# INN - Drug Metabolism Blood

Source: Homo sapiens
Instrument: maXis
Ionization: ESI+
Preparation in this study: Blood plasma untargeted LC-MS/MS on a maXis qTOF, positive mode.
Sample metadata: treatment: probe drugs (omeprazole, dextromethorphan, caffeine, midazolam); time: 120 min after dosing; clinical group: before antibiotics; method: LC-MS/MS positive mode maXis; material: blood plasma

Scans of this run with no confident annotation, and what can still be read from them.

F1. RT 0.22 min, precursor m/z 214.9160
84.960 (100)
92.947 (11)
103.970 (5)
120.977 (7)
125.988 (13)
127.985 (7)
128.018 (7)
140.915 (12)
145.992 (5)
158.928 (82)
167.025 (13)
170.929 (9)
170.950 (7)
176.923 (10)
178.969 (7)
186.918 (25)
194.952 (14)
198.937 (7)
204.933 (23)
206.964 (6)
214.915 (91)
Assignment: Reads as inorganic or metal-containing ion. This scan alone may not settle the call.

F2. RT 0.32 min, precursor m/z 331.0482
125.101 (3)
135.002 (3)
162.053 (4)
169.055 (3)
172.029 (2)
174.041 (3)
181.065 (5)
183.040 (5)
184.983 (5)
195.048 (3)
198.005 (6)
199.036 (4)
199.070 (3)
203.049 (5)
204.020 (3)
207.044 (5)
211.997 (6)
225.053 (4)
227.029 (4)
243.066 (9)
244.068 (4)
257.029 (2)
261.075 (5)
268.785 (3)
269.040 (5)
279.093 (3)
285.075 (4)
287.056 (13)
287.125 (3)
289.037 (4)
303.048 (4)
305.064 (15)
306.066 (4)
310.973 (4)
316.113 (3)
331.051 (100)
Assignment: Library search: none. No formula scored well. Losses from the precursor: C2H2O to 289.037, CO2 to 287.056.

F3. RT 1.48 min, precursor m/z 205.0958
144.078 (13)
146.058 (31) (C9H8NO+ loss of C2H5NO)
159.090 (3)
188.069 (100) (C11H10NO2+ loss of NH3)
189.074 (13)
205.095 (7) (C11H13N2O2+ precursor)
Assignment: [M+H]+ of C11H12N2O2, probably Tryptophan, NC(Cc1c[nH]c2ccccc12)C(=O)O. Likely class: Indoles and derivatives.
Candidates for C11H12N2O2 [M+H]+, with the chance of each: Tryptophan, NC(Cc1c[nH]c2ccccc12)C(=O)O 84% | something else 16%

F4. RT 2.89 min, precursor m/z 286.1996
85.027 (32) (C4H5O2+)
97.102 (3) (C7H13+)
103.072 (3)
113.054 (3)
125.094 (2)
128.986 (3)
144.082 (2) (C10H10N+)
151.167 (2)
155.017 (2)
184.173 (2)
186.826 (2)
199.983 (2)
216.905 (2)
216.953 (2)
227.124 (17)
228.872 (1)
228.938 (2)
249.107 (2)
257.109 (2)
265.074 (2)
269.040 (1)
284.142 (2)
286.199 (100) (C15H28NO4+ precursor)
Assignment: Tentative composition C15H28NO4+. Likely class: Fatty Acyls.

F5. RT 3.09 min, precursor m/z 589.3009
83.022 (10)
143.054 (10)
199.024 (12)
266.119 (7) (C17H16NO2+)
326.884 (8)
343.163 (100)
344.173 (12)
345.174 (7)
352.917 (12)
375.061 (8) (C20H11N2O6+)
388.890 (11)
398.143 (12) (C25H20NO4+)
423.005 (8)
433.195 (6)
436.820 (7)
438.763 (5)
439.883 (5)
455.047 (12)
458.950 (6)
459.933 (12)
465.228 (15) (C28H33O6+)
468.131 (9)
481.069 (9)
484.756 (9)
503.724 (7)
510.846 (11)
524.887 (9)
529.065 (6)
545.641 (8)
555.023 (7)
569.239 (5)
587.183 (8)
587.266 (16)
589.306 (61) (C33H41N4O6+ precursor)
Assignment: [M+H]+ of C33H40N4O6; best candidate, uncertain: C=CC1=C(C)C(CC2=NC(=Cc3[nH]c(CC4NC(=O)C(C)=C4CC)c(C)c3CCC(=O)O)C(CCC(=O)O)=C2C)NC1=O.
Candidates for C33H40N4O6 [M+H]+, with the chance of each: C=CC1=C(C)C(CC2=NC(=Cc3[nH]c(CC4NC(=O)C(C)=C4CC)c(C)c3CCC(=O)O)C(CCC(=O)O)=C2C)NC1=O 56% | something else 44%

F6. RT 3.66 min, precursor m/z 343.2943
134.962 (10)
240.231 (100) (C15H30NO+)
241.230 (6) (C14H29N2O+)
284.148 (11)
287.151 (6)
302.098 (9)
319.939 (10)
343.292 (7) (C19H39N2O3+ precursor)
Assignment: Tentative composition C19H39N2O3+.

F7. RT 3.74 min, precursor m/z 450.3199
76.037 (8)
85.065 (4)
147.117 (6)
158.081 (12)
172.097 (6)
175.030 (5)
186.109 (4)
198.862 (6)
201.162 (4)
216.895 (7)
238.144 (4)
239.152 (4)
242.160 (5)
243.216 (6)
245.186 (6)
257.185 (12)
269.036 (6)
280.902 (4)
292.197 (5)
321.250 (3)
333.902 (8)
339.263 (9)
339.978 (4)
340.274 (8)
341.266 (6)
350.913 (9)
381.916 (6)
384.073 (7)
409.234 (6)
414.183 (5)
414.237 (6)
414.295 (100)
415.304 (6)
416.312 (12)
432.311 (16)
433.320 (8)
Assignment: Composition C26H44NO5+; not identified further.

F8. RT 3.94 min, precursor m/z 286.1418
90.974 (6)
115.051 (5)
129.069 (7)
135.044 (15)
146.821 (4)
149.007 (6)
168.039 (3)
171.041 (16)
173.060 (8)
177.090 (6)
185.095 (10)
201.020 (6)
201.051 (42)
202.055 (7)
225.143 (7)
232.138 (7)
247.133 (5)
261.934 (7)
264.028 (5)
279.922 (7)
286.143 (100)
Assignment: Tentative composition C17H20NO3+.

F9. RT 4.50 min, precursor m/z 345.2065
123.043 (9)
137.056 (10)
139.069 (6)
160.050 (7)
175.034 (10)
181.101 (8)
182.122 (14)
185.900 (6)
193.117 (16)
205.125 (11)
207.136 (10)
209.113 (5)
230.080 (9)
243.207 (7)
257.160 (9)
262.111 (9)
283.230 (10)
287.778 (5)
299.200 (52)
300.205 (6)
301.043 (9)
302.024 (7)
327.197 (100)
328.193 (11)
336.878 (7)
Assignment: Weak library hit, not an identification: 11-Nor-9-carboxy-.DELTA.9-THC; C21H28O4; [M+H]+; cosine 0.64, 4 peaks. No formula scored well. Losses from the precursor: H2O to 327.197, CH2O2 to 299.200.

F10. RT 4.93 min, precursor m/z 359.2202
99.119 (4)
101.055 (6)
119.080 (8)
123.042 (9)
138.061 (3)
147.044 (7) (C9H7O2+)
193.122 (10) (C12H17O2+)
195.127 (5)
205.087 (4) (C12H13O3+)
207.097 (3)
207.136 (3)
208.181 (7)
215.067 (5)
217.122 (4) (C14H17O2+)
220.942 (4)
227.105 (4) (C15H15O2+)
229.124 (4)
230.118 (5)
231.142 (8)
255.864 (4)
257.145 (5)
258.021 (3)
271.133 (9) (C17H19O3+ loss of C5H12O)
272.136 (4)
299.200 (24) (C20H27O2+ loss of C2H4O2)
300.208 (9)
300.261 (5)
315.279 (4)
327.194 (100) (C21H27O3+ loss of CH4O)
328.188 (16)
329.191 (5)
331.298 (6)
343.185 (5)
343.264 (3)
347.236 (4)
359.220 (53) (C22H31O4+ precursor)
Assignment: C22H31O4+; most likely C22H30O4 as [M+H]+. No structure assigned. This scan alone may not settle the call.
Candidates for C22H30O4 [M+H]+, with the chance of each: CCCCCc1cc(O)c2c(c1)OC(C)(C)C1=CCCC(C(=O)OC)C12 8% | C=C(C(=O)OC)C1CCC(C)=CC1c1c(O)cc(CCCCC)cc1O 6% | CCCCCc1cc(O)c2c(c1)OC(C)(C)C1CCC(C(=O)OC)=CC21 (in silico) 4% | something else 82%

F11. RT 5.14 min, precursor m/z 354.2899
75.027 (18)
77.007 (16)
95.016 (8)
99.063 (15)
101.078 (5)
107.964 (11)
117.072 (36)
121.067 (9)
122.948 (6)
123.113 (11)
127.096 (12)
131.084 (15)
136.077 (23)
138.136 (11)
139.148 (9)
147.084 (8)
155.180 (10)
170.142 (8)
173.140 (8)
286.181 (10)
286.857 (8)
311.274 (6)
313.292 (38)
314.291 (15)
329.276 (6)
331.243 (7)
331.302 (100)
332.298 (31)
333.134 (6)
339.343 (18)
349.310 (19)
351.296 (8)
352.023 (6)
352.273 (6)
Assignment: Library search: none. No formula scored well. Fragments with one fitting formula: 155.180 C11H23+, 139.148 C10H19+.

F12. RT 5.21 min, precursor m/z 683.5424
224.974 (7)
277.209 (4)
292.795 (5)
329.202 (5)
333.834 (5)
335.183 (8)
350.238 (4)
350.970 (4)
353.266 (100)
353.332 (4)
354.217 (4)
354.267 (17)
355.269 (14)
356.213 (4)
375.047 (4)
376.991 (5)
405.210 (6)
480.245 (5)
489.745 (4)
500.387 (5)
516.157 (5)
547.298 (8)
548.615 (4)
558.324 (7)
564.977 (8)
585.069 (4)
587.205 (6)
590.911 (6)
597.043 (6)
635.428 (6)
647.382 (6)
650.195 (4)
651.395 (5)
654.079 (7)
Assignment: Tentative composition C38H76NaO8+. This scan alone may not settle the call.

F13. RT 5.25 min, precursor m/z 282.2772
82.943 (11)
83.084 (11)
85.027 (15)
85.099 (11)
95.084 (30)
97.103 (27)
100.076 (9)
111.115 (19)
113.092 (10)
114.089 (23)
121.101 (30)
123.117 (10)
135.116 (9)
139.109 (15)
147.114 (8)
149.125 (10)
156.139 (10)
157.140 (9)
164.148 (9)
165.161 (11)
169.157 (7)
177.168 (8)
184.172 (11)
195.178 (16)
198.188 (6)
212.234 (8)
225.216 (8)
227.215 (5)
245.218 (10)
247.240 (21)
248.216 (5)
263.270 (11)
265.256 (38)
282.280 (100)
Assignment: Tentative composition C18H36NO+.

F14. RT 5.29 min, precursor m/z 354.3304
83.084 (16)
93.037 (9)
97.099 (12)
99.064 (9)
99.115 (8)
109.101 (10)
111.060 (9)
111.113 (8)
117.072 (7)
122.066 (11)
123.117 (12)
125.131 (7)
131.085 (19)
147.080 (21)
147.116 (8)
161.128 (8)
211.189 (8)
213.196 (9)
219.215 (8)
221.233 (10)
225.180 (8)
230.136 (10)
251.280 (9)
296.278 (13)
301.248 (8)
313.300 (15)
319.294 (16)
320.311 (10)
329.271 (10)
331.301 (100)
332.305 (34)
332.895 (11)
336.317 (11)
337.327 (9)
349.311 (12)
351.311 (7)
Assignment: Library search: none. No formula scored well. Losses from the precursor: H2O to 336.317, H2O + NH3 to 319.294. Fragments with one fitting formula: 125.131 C9H17+, 99.115 C7H15+, 83.084 C6H11+.

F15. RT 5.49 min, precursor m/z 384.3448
144.982 (10)
153.121 (5)
170.151 (10)
195.050 (7)
212.199 (12) (C13H26NO+)
233.902 (10)
251.235 (10) (C17H31O+)
252.152 (11)
270.102 (10)
272.992 (10)
277.144 (11)
321.330 (6)
322.321 (19)
338.341 (100) (C22H44NO+ loss of CH2O2)
339.346 (8)
359.331 (10)
368.300 (7)
382.339 (6)
Assignment: Tentative composition C23H46NO3+. This scan alone may not settle the call.

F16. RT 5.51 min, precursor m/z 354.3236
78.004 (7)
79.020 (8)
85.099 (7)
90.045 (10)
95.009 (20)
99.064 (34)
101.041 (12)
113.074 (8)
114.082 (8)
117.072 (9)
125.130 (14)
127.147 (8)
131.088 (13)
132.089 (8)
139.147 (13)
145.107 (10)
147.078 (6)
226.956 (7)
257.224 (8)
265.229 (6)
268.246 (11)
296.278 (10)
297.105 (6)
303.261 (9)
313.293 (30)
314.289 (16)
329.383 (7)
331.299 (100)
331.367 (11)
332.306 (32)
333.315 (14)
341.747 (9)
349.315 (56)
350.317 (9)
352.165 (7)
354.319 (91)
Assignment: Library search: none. No formula scored well. Fragments with one fitting formula: 139.147 C10H19+, 127.147 C9H19+.
